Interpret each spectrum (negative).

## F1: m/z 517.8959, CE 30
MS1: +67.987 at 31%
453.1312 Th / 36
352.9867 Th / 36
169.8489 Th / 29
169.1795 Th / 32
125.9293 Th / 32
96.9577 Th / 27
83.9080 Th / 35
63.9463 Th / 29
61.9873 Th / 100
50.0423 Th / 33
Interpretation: Reads as inorganic or metal-containing ion. Confidence 0.65. Elutes at 166 s.

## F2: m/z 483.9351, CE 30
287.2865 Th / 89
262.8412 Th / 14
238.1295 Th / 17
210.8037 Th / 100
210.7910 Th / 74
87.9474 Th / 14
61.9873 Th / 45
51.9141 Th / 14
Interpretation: Reads as inorganic or metal-containing ion. Confidence 0.65. The spectrum may be mixed. Elutes at 167 s.

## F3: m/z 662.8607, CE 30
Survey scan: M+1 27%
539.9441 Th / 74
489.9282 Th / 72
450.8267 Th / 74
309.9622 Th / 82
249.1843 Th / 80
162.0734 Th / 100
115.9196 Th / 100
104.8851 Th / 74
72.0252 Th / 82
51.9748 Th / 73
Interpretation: Reads as inorganic or metal-containing ion. Confidence 0.65. Elutes at 174 s.

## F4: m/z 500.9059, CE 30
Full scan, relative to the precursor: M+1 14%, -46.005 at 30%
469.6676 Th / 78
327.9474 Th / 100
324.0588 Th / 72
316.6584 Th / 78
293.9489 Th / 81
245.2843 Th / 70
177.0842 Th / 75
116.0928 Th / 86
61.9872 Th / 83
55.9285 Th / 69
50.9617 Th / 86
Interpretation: Reads as inorganic or metal-containing ion. Confidence 0.65. Elutes at 175 s.

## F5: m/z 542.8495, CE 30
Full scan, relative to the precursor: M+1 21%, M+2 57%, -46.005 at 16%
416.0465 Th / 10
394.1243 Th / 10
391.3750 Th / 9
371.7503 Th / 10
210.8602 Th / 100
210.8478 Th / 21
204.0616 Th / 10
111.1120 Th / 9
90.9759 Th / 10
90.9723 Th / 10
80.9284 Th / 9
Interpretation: Reads as inorganic or metal-containing ion. Confidence 0.65. Elutes at 175 s.

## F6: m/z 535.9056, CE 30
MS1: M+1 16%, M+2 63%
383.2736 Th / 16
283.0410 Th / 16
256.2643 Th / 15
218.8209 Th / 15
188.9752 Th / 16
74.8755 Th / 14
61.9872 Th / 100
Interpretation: Reads as inorganic or metal-containing ion. Confidence 0.65. Elutes at 175 s.

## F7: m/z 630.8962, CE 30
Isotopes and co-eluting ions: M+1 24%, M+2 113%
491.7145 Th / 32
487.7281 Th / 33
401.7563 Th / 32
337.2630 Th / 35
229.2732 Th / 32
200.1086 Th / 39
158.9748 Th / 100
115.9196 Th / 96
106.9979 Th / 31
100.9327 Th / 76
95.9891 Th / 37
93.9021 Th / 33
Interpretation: Reads as inorganic or metal-containing ion. Confidence 0.65. Elutes at 178 s.

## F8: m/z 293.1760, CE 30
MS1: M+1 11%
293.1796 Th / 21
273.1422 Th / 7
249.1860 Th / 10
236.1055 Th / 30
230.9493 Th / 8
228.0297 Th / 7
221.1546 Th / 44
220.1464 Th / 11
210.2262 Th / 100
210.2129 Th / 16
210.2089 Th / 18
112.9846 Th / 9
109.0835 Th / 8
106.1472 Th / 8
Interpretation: Best ion formula, uncertain: C17H25O4-. Much of the strong signal is not assigned to this ion. Elutes at 179 s.

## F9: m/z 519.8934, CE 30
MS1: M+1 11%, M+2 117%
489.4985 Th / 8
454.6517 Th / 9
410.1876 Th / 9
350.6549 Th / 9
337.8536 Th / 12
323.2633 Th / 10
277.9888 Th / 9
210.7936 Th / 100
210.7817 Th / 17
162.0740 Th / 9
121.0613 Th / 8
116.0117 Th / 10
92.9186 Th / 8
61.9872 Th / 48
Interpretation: Reads as inorganic or metal-containing ion. Confidence 0.65. Elutes at 180 s.

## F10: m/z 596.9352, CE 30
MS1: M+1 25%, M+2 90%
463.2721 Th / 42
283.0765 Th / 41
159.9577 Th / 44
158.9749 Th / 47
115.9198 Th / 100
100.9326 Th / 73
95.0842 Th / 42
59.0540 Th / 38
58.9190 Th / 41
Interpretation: Reads as inorganic or metal-containing ion. Confidence 0.65. Elutes at 182 s.

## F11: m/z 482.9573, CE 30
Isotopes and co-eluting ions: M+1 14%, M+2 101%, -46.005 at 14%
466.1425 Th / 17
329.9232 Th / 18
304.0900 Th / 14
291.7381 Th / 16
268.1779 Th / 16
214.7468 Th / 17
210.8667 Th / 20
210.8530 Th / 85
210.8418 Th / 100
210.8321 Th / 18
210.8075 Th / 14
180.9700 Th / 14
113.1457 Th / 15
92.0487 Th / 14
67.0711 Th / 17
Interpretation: Reads as inorganic or metal-containing ion. Confidence 0.65. Elutes at 183 s.

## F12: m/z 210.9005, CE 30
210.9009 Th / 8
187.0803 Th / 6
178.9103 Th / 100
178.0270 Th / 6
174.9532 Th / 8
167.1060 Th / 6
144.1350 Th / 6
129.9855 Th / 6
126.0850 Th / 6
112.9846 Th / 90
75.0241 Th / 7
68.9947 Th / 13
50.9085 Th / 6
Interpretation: Reads as inorganic or metal-containing ion. Confidence 0.80. The spectrum may be mixed. Elutes at 184 s.

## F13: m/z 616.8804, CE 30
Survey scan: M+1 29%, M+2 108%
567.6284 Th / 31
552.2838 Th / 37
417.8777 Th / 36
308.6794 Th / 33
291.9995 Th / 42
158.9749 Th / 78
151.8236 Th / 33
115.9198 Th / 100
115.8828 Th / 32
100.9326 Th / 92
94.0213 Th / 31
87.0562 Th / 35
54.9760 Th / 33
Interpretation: Reads as inorganic or metal-containing ion. Confidence 0.65. Elutes at 186 s.

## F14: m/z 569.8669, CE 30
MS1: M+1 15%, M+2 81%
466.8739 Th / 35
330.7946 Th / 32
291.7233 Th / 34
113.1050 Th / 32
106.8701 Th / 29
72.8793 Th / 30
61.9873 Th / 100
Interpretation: Reads as inorganic or metal-containing ion. Confidence 0.65. Elutes at 187 s.

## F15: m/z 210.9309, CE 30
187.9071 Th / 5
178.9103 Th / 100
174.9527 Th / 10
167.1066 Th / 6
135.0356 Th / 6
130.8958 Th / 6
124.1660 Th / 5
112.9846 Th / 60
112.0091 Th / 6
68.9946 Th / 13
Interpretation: Reads as inorganic or metal-containing ion. Confidence 0.80. The spectrum may be mixed. Elutes at 188 s.

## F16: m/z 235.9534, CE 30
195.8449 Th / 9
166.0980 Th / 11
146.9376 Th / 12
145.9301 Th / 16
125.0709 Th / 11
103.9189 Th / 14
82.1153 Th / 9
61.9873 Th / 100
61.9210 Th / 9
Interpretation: Reads as inorganic or metal-containing ion. Confidence 0.65. The spectrum may be mixed. Elutes at 193 s.

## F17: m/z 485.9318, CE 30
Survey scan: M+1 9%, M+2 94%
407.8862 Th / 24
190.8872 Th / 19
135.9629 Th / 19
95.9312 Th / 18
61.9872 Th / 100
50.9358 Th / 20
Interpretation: Reads as inorganic or metal-containing ion. Confidence 0.65. Elutes at 197 s.

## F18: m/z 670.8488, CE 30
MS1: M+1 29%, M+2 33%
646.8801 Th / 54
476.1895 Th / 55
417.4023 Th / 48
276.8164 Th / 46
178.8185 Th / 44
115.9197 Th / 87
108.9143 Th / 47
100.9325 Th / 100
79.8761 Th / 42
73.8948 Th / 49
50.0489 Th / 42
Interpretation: Reads as inorganic or metal-containing ion. Confidence 0.65. Elutes at 197 s.

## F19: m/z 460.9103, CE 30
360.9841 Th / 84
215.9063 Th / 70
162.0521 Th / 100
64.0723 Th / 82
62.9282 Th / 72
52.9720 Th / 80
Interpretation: Reads as inorganic or metal-containing ion. Confidence 0.65. Elutes at 197 s.

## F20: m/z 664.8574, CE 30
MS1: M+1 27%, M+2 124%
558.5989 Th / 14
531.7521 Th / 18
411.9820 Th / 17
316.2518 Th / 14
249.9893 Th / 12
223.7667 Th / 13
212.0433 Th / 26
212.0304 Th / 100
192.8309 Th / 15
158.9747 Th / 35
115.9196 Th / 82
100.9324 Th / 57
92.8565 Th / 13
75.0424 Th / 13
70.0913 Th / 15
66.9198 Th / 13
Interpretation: Reads as inorganic or metal-containing ion. Confidence 0.65. Elutes at 201 s.

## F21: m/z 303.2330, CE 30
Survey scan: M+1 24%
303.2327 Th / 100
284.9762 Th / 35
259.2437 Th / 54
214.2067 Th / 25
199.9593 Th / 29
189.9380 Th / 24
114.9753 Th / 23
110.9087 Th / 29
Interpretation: Best ion formula, uncertain: C20H31O2-. Much of the strong signal is not assigned to this ion. Elutes at 203 s.

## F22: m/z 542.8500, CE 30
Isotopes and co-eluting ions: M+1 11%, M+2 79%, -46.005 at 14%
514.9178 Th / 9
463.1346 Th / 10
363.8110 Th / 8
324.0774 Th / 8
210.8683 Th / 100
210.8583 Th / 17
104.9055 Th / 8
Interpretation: Reads as inorganic or metal-containing ion. Confidence 0.65. Elutes at 209 s.

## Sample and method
Instrument: Thermo Q Exactive HF-X Orbitrap
Study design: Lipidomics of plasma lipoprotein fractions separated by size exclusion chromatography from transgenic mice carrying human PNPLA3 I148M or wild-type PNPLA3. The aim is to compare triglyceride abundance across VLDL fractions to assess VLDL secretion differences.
Preparation in this study: Plasma fractionated by FPLC (Superose 6); lipids extracted with MTBE/methanol/water with SPLASH internal standard; reversed-phase C30 LC-MS, Q Exactive HF-X, polarity switching, 200-1400 m/z.
Sample metadata: run type: pooled QC; method: reversed phase C30, polarity switching; chromatography: Reversed phase; Thermo Accucore C30 (150 x 2.1 mm, 2.6 µm); sec fraction: QC Pool
Title: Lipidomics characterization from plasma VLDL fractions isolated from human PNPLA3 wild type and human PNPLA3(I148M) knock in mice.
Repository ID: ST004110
